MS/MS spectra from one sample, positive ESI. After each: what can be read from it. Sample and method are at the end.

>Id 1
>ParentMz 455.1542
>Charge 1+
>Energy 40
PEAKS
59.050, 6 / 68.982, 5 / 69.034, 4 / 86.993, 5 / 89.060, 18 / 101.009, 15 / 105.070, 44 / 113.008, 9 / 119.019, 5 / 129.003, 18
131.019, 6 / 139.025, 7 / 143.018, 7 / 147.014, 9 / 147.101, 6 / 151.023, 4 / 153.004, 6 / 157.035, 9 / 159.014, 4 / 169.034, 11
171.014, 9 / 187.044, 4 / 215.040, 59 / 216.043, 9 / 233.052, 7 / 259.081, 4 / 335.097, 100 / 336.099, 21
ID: Small ions: 147.101 C7H15O3+, 105.070 C8H9+, 89.060 C4H9O2+, 59.050 C3H7O+. RT 362 s.

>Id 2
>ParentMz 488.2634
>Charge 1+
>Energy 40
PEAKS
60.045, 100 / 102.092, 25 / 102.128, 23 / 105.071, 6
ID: Candidate ion formulas, none certain: C27H38NO7+ (score 0.87, explains 79%). Under C27H38NO7+: assigned ions: 105.071 C8H9+, 102.128 C6H16N+, 102.092 C5H12NO+, 60.045 C2H6NO+. RT 362 s.

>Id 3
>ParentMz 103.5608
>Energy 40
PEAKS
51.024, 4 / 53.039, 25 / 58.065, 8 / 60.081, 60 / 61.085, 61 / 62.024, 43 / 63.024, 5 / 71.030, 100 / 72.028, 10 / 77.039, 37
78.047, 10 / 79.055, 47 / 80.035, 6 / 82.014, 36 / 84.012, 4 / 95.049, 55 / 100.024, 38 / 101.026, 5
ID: No confident match or formula. The spectrum may be mixed. RT 362 s.

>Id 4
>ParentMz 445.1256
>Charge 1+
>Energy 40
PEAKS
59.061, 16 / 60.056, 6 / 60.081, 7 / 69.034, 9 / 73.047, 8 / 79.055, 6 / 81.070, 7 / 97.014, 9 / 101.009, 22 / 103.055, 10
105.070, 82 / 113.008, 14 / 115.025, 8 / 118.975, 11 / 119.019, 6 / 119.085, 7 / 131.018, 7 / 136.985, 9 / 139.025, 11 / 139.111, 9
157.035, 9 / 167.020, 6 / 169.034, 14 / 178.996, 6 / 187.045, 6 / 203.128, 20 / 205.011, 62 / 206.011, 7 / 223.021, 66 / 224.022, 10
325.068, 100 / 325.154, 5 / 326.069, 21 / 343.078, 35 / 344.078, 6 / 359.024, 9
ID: Small ions: 139.111 C9H15O+, 119.085 C9H11+, 105.070 C8H9+, 103.055 C8H7+, 81.070 C6H9+, 69.034 C4H5O+, 60.081 C3H10N+, 59.061 C2H7N2+. RT 363 s.

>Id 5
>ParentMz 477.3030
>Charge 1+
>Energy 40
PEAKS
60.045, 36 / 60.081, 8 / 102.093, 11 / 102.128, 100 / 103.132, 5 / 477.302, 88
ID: Composition C22H46NaO9+; not identified further. This ion alone may not settle the call. Much of the strong signal is not assigned to this ion. The spectrum may be mixed. RT 363 s.

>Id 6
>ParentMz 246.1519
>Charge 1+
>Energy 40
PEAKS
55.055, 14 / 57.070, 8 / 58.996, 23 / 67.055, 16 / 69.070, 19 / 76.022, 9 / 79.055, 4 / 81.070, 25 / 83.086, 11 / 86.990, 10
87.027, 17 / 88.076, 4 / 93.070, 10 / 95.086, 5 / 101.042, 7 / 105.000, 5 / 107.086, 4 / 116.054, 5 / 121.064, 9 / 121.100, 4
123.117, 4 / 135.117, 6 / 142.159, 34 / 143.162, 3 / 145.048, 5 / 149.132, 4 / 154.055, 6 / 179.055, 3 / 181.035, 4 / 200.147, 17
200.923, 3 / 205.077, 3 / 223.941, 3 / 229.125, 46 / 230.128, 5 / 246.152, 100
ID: [M+H]+ of C12H23NO2S; best candidate, uncertain: 2-octyl-1,3-thiazolidine-4-carboxylic acid, CCCCCCCCC1NC(C(=O)O)CS1. Likely class: Carboxylic acids and derivatives. RT 363 s.
Peaks:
m/z 246.152 C12H24NO2S+ precursor
m/z 229.125 C12H21O2S+ loss of NH3
m/z 200.147 C11H22NS+ loss of CH2O2
m/z 149.132 C11H17+ loss of CH7NO2S
m/z 142.159 C9H20N+
m/z 135.117 C10H15+
m/z 123.117 C9H15+
m/z 121.064 C8H9O+
m/z 116.054 C5H10NS+
m/z 107.086 C8H11+
m/z 105.000 C3H5O2S+
m/z 101.042 C5H9S+
m/z 95.086 C7H11+
m/z 93.070 C7H9+
m/z 88.076 C4H10NO+
m/z 87.027 C4H7S+
m/z 86.990 C3H3OS+
m/z 83.086 C6H11+
m/z 81.070 C6H9+
m/z 79.055 C6H7+
m/z 76.022 C2H6NS+
m/z 69.070 C5H9+
m/z 67.055 C5H7+
m/z 58.996 C2H3S+
m/z 57.070 C4H9+
m/z 55.055 C4H7+
Ranked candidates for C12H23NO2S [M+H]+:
0.68 2-octyl-1,3-thiazolidine-4-carboxylic acid, CCCCCCCCC1NC(C(=O)O)CS1
0.32 something else

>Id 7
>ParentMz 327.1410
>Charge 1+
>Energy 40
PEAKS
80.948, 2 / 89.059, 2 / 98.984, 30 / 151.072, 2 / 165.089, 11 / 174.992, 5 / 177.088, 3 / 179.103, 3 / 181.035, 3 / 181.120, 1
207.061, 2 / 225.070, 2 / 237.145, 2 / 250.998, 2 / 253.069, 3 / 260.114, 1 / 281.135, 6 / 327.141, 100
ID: Likely formula C14H24O7 ([M+Na]+, ion C14H24NaO7+). RT 364 s.
Peaks:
m/z 327.141 C14H24NaO7+ precursor
m/z 281.135 C13H22NaO5+ loss of CH2O2
m/z 253.069 C10H14NaO6+ loss of C4H10O
m/z 181.120 C9H18NaO2+
m/z 181.035 C5H9O7+
m/z 177.088 C9H14NaO2+
m/z 165.089 C8H14NaO2+
m/z 89.059 C4H9O2+
Ranked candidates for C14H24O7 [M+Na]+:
0.08 1,3-Dibutyl citrate, CCCCOC(=O)CC(O)(CC(=O)OCCCC)C(=O)O
0.04 CC(C)COC(=O)CC(O)(CC(=O)OCC(C)C)C(=O)O
0.88 something else

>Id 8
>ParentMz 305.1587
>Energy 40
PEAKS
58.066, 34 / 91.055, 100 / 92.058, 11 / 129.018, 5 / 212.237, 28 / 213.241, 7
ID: Ion formula probably C14H25O7+. This ion alone may not settle the call. RT 364 s.
Peaks:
m/z 129.018 C5H5O4+
m/z 91.055 C7H7+

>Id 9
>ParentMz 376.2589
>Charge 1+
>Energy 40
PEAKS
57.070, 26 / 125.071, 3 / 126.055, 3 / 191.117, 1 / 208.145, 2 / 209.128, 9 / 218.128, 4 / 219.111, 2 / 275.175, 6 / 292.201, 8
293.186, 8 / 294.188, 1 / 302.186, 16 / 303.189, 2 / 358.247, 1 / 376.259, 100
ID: Likely CC(C)(C)C(=O)Nc1cc(NC(=O)C(C)(C)C)cc(NC(=O)C(C)(C)C)c1 (C21H33N3O3, [M+H]+). Likely class: Benzene and substituted derivatives. RT 364 s.
Peaks:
m/z 376.259 C21H34N3O3+ precursor
m/z 302.186 C17H24N3O2+ loss of C4H10O
m/z 293.186 C16H25N2O3+ loss of C5H9N
m/z 218.128 C12H16N3O+
m/z 209.128 C11H17N2O2+
m/z 208.145 C11H18N3O+
m/z 191.117 C11H15N2O+
m/z 126.055 C6H8NO2+
m/z 125.071 C6H9N2O+
m/z 57.070 C4H9+
Ranked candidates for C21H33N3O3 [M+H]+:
0.75 CC(C)(C)C(=O)Nc1cc(NC(=O)C(C)(C)C)cc(NC(=O)C(C)(C)C)c1
0.25 something else

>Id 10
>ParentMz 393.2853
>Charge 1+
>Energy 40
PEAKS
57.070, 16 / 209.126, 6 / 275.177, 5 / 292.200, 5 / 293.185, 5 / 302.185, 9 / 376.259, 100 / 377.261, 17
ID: [M+NH4]+ of C21H33N3O3; best candidate, uncertain: CC(C)(C)C(=O)Nc1cc(NC(=O)C(C)(C)C)cc(NC(=O)C(C)(C)C)c1. Likely class: Benzene and substituted derivatives. RT 364 s.
Peaks:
m/z 376.259 C21H34N3O3+ loss of NH3
m/z 275.177 C16H23N2O2+
m/z 57.070 C4H9+
Ranked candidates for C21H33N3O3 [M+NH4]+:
0.66 CC(C)(C)C(=O)Nc1cc(NC(=O)C(C)(C)C)cc(NC(=O)C(C)(C)C)c1
0.05 N-[3,5-bis(2-methylbutanoylamino)phenyl]-2-methylbutanamide, CCC(C)C(=O)Nc1cc(NC(=O)C(C)CC)cc(NC(=O)C(C)CC)c1
0.29 something else

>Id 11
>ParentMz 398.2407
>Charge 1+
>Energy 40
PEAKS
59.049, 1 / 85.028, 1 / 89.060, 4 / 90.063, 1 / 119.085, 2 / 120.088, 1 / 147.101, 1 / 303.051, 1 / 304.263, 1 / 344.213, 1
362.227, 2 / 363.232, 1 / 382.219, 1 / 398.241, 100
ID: [M+Na]+ of C21H33N3O3; best candidate, uncertain: CC(C)(C)C(=O)Nc1cc(NC(=O)C(C)(C)C)cc(NC(=O)C(C)(C)C)c1. Likely class: Benzene and substituted derivatives. This ion alone may not settle the call. RT 364 s.
Peaks:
m/z 398.241 C21H33N3NaO3+ precursor
m/z 119.085 C9H11+
m/z 85.028 C4H5O2+
m/z 59.049 C3H7O+

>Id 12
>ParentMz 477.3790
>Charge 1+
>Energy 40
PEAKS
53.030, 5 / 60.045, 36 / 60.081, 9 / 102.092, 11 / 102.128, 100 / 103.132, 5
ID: Candidate ion formulas, none certain: C27H49N4O3+ (score 0.70, explains 67%). If right, neutral C27H48N4O3, [M+H]+. Under C27H49N4O3+: peaks explained: 102.128 C6H16N+, 102.092 C5H12NO+, 60.081 C3H10N+, 60.045 C2H6NO+. The spectrum may be mixed. RT 364 s.

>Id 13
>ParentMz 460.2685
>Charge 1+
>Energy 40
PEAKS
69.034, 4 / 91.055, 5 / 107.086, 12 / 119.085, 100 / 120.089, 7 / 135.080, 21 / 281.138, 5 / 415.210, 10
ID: Candidate ion formulas, none certain: C26H38NO6+ (score 0.83, explains 71%). Under C26H38NO6+: peaks explained: 281.138 C15H21O5+, 135.080 C9H11O+, 119.085 C9H11+, 107.086 C8H11+, 91.055 C7H7+, 69.034 C4H5O+. RT 365 s.

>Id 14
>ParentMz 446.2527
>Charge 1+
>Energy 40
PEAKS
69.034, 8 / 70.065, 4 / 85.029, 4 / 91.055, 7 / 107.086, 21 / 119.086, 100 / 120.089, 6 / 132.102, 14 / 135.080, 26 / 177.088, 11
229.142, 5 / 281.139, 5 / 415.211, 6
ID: Likely formula C25H32O6 ([M+NH4]+, ion C25H36NO6+). RT 366 s.
Peaks:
m/z 415.211 C24H31O6+ loss of CH5N
m/z 281.139 C15H21O5+
m/z 135.080 C9H11O+
m/z 119.086 C9H11+
m/z 107.086 C8H11+
m/z 91.055 C7H7+
m/z 85.029 C4H5O2+
m/z 69.034 C4H5O+
Ranked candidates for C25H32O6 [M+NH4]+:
0.13 Cc1ccc(C2OC(C(O)CO)C3OC(c4ccc(C)c(C)c4)OC(C)C3O2)cc1C
0.09 Cc1ccc(C2OC3COC(c4ccc(C(C)C)cc4)OC3C(C(O)CO)O2)cc1C
0.05 Cc1ccc(C2OCC3OC(c4ccc(C(C)C)cc4)OC(C(O)CO)C3O2)cc1C
0.73 something else

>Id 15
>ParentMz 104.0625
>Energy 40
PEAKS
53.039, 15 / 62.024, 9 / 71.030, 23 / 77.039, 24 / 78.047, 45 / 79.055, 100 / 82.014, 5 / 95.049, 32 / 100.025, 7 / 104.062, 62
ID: Small ions: 77.039 C6H5+. The spectrum may be mixed. RT 366 s.

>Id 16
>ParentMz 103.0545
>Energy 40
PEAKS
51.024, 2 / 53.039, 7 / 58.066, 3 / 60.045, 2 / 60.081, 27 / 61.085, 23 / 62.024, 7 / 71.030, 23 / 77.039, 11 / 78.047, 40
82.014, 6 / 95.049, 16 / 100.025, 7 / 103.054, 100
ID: Ion formula probably C8H7+. This ion alone may not settle the call. The spectrum may be mixed. RT 366 s.

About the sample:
Organism or sample type: Homo sapiens
Acquired on: Thermo Orbitrap Exploris 120
This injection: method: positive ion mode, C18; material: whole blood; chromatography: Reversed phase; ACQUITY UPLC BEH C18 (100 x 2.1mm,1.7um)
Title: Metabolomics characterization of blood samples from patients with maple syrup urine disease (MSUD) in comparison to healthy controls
